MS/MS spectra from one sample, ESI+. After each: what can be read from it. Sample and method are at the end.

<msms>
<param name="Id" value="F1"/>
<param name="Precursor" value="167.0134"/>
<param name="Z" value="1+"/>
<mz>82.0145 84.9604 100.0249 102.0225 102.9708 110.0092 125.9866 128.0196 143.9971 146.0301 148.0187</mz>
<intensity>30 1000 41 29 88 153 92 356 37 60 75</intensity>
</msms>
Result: Likely inorganic or metal-containing ion. (p = 0.80). RT = 0.8 min

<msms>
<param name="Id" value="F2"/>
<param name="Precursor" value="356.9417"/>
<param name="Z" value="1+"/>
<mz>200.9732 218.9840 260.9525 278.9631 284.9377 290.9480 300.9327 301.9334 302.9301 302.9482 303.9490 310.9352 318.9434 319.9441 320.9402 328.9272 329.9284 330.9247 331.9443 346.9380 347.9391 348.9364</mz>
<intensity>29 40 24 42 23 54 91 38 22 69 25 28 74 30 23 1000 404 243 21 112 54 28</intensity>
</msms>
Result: Likely inorganic or metal-containing ion. (p = 0.80). RT = 0.8 min

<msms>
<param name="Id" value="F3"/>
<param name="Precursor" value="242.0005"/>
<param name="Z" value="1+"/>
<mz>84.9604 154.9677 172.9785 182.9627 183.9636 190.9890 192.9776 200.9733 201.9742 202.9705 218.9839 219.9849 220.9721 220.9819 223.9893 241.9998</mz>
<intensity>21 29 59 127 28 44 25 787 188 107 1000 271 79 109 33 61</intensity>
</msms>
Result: Likely inorganic or metal-containing ion. (p = 0.80). RT = 0.8 min

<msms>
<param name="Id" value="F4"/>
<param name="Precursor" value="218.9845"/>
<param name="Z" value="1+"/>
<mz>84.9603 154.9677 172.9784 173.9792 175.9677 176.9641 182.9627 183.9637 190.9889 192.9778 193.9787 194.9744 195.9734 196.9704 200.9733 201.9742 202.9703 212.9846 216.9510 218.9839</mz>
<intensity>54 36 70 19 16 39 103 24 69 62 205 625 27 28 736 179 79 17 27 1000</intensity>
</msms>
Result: Ion formula probably C7H4N2NaO3S+. The call may need more than this one scan. RT = 0.8 min

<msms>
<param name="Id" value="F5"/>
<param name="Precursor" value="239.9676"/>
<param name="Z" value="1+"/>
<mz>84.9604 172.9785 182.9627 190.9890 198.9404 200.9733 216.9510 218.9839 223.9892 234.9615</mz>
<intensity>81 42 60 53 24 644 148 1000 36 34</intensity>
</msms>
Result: Likely inorganic or metal-containing ion. (p = 0.80). RT = 0.8 min

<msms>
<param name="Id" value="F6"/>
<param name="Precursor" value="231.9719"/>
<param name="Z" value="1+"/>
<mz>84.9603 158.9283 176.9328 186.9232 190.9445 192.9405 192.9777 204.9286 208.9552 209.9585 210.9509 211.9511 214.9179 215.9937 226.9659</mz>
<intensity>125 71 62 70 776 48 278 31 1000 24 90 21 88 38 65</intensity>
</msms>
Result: Likely inorganic or metal-containing ion. (p = 0.80). RT = 0.8 min

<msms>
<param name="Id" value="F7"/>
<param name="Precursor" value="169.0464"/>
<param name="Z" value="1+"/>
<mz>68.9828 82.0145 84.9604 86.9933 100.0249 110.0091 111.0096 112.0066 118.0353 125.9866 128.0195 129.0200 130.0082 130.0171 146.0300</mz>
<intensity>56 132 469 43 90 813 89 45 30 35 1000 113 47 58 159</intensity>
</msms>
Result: Reads as magnesium adduct ion (MgC5H9N2O3+). (p = 0.93). RT = 0.8 min

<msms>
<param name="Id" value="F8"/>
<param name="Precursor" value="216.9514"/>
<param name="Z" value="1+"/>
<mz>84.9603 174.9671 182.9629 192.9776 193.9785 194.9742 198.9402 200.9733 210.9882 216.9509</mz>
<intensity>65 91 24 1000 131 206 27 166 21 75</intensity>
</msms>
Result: Likely inorganic or metal-containing ion. (p = 0.80). RT = 0.8 min

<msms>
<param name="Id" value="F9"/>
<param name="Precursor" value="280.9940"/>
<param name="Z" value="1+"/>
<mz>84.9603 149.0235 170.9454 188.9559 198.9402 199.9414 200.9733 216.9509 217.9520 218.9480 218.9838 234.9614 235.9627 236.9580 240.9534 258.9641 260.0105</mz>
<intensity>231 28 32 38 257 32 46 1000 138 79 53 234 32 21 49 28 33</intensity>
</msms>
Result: Likely inorganic or metal-containing ion. (p = 0.80). RT = 0.8 min

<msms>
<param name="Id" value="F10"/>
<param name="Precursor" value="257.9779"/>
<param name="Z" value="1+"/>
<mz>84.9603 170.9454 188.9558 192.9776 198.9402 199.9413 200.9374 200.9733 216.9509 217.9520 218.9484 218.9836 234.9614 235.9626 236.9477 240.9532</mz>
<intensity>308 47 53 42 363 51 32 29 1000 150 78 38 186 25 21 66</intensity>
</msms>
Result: Likely inorganic or metal-containing ion. (p = 0.80). RT = 0.8 min

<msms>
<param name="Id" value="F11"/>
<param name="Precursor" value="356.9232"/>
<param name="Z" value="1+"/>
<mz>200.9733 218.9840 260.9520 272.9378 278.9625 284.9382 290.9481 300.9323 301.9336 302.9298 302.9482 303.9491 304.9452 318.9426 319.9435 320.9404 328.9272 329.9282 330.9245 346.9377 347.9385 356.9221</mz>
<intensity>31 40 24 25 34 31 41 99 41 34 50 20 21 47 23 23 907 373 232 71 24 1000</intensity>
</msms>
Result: Likely inorganic or metal-containing ion. (p = 0.80). RT = 0.8 min

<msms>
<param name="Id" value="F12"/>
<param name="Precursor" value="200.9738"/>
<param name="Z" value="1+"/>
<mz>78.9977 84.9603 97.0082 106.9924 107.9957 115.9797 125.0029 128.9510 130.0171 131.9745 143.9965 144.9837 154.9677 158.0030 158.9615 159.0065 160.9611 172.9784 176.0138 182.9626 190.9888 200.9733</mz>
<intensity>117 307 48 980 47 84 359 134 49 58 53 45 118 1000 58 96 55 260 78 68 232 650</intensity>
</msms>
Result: Reads as calcium adduct ion (CaC8H3NO3+). (p = 0.67). RT = 0.8 min

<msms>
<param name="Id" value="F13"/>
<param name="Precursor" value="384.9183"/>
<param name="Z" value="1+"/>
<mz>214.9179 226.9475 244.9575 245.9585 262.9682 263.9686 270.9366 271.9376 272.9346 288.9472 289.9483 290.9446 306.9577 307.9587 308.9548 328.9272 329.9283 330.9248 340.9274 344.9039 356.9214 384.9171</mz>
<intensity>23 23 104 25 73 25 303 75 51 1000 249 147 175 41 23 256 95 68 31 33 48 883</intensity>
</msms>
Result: Likely inorganic or metal-containing ion. (p = 0.80). RT = 0.8 min

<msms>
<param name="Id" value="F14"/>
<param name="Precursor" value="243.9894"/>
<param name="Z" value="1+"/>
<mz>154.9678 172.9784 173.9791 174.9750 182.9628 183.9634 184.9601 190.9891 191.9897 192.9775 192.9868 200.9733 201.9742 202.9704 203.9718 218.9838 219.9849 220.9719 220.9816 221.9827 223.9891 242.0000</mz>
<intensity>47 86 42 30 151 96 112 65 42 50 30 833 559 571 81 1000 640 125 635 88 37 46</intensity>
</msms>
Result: Likely inorganic or metal-containing ion. (p = 0.80). RT = 0.8 min

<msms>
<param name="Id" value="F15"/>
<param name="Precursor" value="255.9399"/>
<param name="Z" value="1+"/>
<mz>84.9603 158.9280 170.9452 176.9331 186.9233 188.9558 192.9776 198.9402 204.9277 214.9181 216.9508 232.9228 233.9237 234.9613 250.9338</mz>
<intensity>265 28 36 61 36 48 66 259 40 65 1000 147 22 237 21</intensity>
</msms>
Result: Likely inorganic or metal-containing ion. (p = 0.80). RT = 0.8 min

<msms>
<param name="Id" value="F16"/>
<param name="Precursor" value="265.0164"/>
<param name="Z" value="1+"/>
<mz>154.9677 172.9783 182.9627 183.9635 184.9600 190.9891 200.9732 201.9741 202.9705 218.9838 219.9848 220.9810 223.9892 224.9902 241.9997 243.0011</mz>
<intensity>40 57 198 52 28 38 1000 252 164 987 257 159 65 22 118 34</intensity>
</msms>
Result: Likely inorganic or metal-containing ion. (p = 0.80). RT = 0.8 min

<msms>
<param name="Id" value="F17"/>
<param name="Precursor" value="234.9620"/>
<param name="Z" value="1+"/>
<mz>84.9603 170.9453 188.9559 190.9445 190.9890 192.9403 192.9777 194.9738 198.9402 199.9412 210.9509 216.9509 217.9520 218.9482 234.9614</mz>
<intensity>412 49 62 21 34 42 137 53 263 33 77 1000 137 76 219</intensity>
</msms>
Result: Likely inorganic or metal-containing ion. (p = 0.80). RT = 0.8 min

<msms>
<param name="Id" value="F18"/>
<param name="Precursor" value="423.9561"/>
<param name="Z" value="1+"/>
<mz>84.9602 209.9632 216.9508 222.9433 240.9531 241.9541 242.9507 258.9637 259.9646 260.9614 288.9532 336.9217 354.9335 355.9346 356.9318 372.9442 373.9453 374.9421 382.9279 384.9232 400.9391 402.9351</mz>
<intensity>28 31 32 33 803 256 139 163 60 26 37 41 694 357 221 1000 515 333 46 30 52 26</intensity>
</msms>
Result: Likely inorganic or metal-containing ion. (p = 0.80). RT = 0.8 min

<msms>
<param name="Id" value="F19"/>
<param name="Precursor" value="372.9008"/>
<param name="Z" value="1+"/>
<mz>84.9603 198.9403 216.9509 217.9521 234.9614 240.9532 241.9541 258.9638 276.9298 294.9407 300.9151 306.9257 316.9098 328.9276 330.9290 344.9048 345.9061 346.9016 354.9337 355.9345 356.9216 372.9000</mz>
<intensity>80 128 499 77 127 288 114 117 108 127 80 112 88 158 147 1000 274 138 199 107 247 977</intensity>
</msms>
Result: Likely inorganic or metal-containing ion. (p = 0.80). RT = 0.8 min

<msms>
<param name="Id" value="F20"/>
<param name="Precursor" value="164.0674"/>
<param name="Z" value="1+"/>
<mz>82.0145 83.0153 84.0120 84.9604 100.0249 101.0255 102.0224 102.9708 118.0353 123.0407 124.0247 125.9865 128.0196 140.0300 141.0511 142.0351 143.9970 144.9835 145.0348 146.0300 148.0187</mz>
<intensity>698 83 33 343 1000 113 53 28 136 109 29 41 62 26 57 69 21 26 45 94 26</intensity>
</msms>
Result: Reads as magnesium adduct ion (MgC6H10N3O+). (p = 0.87). RT = 0.9 min

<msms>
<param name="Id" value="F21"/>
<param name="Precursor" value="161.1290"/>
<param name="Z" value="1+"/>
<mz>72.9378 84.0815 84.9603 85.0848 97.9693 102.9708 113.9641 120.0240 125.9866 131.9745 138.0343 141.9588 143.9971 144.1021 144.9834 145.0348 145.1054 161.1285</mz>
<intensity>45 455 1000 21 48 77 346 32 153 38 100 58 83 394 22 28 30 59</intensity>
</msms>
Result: Composition C7H17N2O2+; not identified further. Some main peaks are unassigned, so the spectrum may be mixed. RT = 0.9 min

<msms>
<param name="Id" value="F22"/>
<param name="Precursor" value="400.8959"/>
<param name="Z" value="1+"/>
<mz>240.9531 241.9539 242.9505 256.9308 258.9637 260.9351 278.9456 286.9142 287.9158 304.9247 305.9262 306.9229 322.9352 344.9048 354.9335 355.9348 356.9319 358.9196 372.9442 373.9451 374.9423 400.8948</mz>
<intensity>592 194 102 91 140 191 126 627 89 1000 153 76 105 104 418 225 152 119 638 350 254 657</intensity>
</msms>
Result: Likely inorganic or metal-containing ion. (p = 0.80). RT = 0.9 min

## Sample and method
Listed for the study as a whole: Synechococcus, environmental samples
Acquired on: Q Exactive HF-X
Preparation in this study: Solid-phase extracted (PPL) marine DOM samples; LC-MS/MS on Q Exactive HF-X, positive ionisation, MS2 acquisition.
Study design: Interlaboratory comparison of LC-MS analysis of marine dissolved organic matter and algal extracts. Runs are replicate injections of DOM samples and blanks from one lab in positive mode.
Method: positive mode, MS2, Q Exactive HF-X
Study: DOM Interlab-LCMS 2021 - lab 18
Repository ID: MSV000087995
